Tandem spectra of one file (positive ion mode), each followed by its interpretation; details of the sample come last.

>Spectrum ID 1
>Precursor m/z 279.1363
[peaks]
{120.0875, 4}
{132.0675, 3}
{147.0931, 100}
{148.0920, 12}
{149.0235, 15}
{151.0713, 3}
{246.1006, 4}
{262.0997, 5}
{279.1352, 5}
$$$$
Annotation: Likely alpha-ribazole, Cc1cc2ncn(C3OC(CO)C(O)C3O)c2cc1C (C14H18N2O4, [M+H]+). Class: Nucleoside and nucleotide analogues. RT = 1.7 min.
Annotated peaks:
  279.1352 = C14H19N2O4+ precursor
  149.0235 = C8H5O3+ (loss of C6H14N2O)
  147.0931 = C9H11N2+ (*n1cnc2cc(C)c(C)cc21)
Ranked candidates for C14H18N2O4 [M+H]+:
  alpha-ribazole, Cc1cc2ncn(C3OC(CO)C(O)C3O)c2cc1C 0.79
  none of these 0.21

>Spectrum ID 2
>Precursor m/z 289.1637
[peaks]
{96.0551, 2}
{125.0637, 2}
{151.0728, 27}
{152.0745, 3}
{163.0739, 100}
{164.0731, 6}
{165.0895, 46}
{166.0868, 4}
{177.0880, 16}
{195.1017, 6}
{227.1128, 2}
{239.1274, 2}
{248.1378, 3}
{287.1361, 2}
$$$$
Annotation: No confident match or formula. RT = 1.7 min

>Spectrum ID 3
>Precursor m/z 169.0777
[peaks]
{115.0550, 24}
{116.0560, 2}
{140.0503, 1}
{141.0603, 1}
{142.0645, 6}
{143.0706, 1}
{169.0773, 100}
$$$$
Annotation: [M+H]+ of C11H8N2; best candidate, uncertain: Norharman, c1ccc2c(c1)[nH]c1cnccc12. RT = 1.9 min.
Annotated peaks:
  169.0773 = C11H9N2+ precursor
  142.0645 = C10H8N+ (loss of HCN)
  115.0550 = C9H7+ (loss of C2H2N2)
Ranked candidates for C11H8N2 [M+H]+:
  Norharman, c1ccc2c(c1)[nH]c1cnccc12 0.53
  5-Carboline, c1ccc2c(c1)[nH]c1ccncc12 0.04
  none of these 0.43

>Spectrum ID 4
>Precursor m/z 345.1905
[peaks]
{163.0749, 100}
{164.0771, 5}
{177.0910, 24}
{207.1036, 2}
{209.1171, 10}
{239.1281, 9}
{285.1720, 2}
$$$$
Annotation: No annotation. RT = 2.7 min

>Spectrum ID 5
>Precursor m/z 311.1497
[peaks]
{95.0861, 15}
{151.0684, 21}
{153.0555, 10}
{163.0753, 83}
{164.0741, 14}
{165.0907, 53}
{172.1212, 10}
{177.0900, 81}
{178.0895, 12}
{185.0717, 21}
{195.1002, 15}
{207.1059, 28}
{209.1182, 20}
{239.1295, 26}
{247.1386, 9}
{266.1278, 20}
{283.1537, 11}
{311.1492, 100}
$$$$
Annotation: Neutral losses: CO to 283.1537, CH3NO to 266.1278, C6H10O4 to 165.0907. RT = 3.5 min

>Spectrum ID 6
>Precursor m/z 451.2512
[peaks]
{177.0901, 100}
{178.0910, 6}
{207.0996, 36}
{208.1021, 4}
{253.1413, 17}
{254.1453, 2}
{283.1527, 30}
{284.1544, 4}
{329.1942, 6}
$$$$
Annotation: Formula candidates: C21H40O8P+ (97% of fragment height). RT = 3.6 min

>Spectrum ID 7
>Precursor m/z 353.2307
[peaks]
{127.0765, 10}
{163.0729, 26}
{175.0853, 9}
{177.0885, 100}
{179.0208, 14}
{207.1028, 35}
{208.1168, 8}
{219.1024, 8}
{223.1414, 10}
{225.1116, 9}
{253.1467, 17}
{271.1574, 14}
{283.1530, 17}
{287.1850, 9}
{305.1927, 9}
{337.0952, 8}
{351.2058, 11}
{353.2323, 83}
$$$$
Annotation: Formula candidates: C15H33N2O7+ (81% of fragment height). RT = 3.9 min

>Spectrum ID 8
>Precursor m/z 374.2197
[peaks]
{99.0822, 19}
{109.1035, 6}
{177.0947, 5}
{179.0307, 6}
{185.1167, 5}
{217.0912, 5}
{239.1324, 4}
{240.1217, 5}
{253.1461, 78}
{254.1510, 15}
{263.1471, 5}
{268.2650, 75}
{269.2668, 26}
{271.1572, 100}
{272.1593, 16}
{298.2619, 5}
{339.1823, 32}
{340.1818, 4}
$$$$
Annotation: Neutral losses: H2O + NH3 to 339.1823. Small ions: 99.0822 C6H11O+. RT = 4.7 min

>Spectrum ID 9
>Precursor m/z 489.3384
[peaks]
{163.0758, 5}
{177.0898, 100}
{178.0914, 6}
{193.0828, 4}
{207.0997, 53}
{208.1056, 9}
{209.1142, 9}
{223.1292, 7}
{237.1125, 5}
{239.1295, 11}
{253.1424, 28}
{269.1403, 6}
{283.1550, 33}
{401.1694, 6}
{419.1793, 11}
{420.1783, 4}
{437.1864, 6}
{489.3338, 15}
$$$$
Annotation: Formula candidates: C25H49N2O5S+ (77% of fragment height). RT = 5.4 min

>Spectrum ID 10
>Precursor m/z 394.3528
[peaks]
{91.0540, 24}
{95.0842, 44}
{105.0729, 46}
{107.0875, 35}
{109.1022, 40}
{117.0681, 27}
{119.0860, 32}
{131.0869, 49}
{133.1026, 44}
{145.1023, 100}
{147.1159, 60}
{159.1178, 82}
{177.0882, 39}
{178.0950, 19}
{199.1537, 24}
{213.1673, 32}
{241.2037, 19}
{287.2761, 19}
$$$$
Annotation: Small ions: 109.1022 C8H13+, 107.0875 C8H11+. Formula candidates: C25H48NS+ (80% of fragment height). RT = 6.6 min

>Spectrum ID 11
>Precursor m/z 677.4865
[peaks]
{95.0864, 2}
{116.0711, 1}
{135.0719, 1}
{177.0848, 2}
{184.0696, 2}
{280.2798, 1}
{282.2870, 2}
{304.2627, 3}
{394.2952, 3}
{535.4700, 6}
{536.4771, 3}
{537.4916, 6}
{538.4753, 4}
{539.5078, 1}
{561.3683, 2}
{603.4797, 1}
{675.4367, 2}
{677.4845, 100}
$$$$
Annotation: Neutral losses: C2H2O3 to 603.4797. Small ions: 116.0711 C5H10NO2+, 95.0864 C7H11+. RT = 6.8 min

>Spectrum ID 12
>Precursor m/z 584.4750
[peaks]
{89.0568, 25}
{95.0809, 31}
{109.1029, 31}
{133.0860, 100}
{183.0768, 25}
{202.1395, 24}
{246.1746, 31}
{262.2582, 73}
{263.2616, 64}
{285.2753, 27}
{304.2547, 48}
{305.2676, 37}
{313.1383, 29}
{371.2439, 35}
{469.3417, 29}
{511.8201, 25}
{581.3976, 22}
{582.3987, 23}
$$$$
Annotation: Ion formula probably C30H66NO9+. This spectrum alone may not be enough to confirm it. Some main peaks are unassigned, so the spectrum may be mixed. RT = 6.9 min

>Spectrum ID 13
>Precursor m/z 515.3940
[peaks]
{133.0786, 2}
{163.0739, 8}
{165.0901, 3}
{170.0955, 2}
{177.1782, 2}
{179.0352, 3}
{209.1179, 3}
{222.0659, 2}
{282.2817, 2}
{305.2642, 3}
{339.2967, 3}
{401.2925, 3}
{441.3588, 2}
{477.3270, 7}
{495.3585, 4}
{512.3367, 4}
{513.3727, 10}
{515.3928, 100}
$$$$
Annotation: Ion formula probably C27H56NaO7+. Another ion of the same compound would help confirm this. RT = 7.4 min

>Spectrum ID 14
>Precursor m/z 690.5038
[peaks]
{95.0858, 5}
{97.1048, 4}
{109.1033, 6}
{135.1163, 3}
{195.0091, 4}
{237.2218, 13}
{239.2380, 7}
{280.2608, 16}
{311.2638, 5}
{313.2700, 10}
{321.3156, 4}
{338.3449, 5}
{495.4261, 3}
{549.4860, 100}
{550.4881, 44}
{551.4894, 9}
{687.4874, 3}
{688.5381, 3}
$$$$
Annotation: Ion C37H73NO8P+, likely [M+H]+ of C37H72NO8P; structure open. Class: Glycerophospholipids. RT = 8.1 min.
Annotated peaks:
  549.4860 = C35H65O4+ (loss of C2H8NO4P)
  338.3449 = C22H44NO+
  280.2608 = C18H34NO+
  239.2380 = C16H31O+
  237.2218 = C16H29O+
  95.0858 = C7H11+

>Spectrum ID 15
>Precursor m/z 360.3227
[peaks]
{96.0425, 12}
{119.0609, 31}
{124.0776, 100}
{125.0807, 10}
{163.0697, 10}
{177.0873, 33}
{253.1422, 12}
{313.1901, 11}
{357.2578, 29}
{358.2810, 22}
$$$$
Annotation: The ion is C22H43NNaO+. Another ion of the same compound would help confirm this. Some main peaks are unassigned, so the spectrum may be mixed. RT = 8.2 min

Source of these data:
Species named by the depositors: Actinomyces
Mass spectrometer: micrOTOF-Q II
Treatment: monoculture
Data set: Marine Actinos including LomC and Lym standards
Repository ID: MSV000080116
